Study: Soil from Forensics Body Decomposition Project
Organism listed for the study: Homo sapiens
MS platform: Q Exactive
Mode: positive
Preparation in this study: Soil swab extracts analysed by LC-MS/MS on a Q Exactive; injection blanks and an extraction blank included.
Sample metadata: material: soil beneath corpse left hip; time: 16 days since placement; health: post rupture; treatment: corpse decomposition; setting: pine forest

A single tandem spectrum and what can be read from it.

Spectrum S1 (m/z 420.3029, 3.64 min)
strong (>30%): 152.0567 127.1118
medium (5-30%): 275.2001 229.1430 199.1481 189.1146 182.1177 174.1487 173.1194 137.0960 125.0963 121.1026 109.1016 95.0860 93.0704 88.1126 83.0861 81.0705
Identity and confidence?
Small ions: 137.0960 C9H13O+, 127.1118 C8H15O+, 125.0963 C8H13O+, 109.1016 C8H13+, 95.0860 C7H11+, 88.1126 C5H14N+, 83.0861 C6H11+, 81.0705 C6H9+.
